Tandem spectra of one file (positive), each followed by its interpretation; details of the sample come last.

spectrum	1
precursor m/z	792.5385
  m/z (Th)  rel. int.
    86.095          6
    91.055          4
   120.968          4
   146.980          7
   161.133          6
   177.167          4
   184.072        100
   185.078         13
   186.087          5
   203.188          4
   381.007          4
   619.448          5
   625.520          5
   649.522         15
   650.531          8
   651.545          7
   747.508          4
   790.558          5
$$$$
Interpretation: Low-mass fragments fit 161.133 C12H17+, 86.095 C5H12N+. Eluted at 494 s.

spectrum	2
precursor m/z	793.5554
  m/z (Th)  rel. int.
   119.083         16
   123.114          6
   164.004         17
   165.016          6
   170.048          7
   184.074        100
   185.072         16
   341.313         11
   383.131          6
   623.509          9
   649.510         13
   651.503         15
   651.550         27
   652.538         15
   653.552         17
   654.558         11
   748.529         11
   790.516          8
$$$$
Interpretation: Tentative composition C45H79NO8P+. The selected precursor is its M+1 isotope peak. Eluted at 589 s.

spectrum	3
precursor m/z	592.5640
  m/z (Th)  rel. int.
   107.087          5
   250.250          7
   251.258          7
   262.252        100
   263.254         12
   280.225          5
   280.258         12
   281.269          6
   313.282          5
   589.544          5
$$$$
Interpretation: A weak lead: Cer 38:2;O2, C38H73NO3, [M+H]+. Eluted at 597 s.
Annotated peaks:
280.225 C17H30NO2+
262.252 C18H32N+

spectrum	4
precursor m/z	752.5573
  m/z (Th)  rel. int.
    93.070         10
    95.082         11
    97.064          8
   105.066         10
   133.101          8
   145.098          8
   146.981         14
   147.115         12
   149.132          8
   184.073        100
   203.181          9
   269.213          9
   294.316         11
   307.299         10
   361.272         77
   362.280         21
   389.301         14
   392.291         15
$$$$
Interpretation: C43H79NO7P+; most likely C43H78NO7P as [M+H]+. No structure assigned. Eluted at 614 s.
Annotated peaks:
389.301 C25H41O3+
362.280 C19H41NO3P+
361.272 C23H37O3+
307.299 C21H39O+
294.316 C20H40N+
149.132 C11H17+
147.115 C11H15+
133.101 C10H13+
97.064 C6H9O+
93.070 C7H9+

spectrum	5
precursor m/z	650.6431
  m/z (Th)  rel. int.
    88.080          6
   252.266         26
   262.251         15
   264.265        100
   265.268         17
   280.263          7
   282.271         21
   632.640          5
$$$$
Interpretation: Composition C42H84NO3+; not identified further. This scan alone may not settle the call. Much of the strong signal is not assigned to this ion. Eluted at 624 s.

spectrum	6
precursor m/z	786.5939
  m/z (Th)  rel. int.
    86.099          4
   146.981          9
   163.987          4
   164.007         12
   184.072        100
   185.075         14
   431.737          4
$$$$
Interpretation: Tentative composition C44H85NO8P+. This scan alone may not settle the call. Eluted at 744 s.

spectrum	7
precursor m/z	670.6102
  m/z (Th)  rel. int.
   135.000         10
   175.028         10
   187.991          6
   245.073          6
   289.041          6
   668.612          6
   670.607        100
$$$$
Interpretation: Composition C42H81NNaO3+; not identified further. Another ion of the same compound would help confirm this. Eluted at 777 s.

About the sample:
Acquired on: maXis
Run type: blank
Method: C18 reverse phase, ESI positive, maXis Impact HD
Dataset: Antibiotic Mice All Tissue
Accession: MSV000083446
